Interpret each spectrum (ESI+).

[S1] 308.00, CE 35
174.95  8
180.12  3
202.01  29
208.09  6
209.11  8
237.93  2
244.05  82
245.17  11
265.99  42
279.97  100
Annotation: Likely inorganic or metal-containing ion. A better scan would help confirm this. It comes off at 344 s.

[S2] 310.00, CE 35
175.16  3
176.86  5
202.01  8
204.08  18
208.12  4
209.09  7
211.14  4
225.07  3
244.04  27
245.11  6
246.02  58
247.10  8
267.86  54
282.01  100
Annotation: Likely inorganic or metal-containing ion. A better scan would help confirm this. It comes off at 344 s.

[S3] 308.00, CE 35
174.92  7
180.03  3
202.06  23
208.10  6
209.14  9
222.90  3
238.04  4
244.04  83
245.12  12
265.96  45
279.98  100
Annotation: Likely inorganic or metal-containing ion. A better scan would help confirm this. It comes off at 347 s.

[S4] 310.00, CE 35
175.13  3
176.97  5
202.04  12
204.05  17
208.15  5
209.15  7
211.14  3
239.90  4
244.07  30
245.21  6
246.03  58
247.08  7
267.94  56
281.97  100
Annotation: Likely inorganic or metal-containing ion. A better scan would help confirm this. It comes off at 347 s.

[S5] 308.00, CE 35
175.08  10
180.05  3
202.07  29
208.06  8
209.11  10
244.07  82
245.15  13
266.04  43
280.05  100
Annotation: Likely inorganic or metal-containing ion. A better scan would help confirm this. It comes off at 348 s.

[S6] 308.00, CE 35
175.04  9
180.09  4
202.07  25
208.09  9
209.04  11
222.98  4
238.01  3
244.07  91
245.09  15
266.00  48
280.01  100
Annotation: Likely inorganic or metal-containing ion. A better scan would help confirm this. It comes off at 350 s.

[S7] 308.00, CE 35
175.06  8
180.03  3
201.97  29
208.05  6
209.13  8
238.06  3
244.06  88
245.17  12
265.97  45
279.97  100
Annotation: Likely inorganic or metal-containing ion. A better scan would help confirm this. It comes off at 352 s.

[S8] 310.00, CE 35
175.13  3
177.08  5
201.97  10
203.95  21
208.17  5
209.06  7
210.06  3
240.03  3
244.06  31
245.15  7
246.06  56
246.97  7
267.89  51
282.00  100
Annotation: Likely inorganic or metal-containing ion. A better scan would help confirm this. It comes off at 352 s.

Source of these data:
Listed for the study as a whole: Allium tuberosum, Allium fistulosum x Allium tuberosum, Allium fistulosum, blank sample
Mass spectrometer: LTQ-FT (Thermo Fisher Scientific)
This injection: cultivar: Kinumidori; organism: Allium tuberosum; tissue: leaf
Study: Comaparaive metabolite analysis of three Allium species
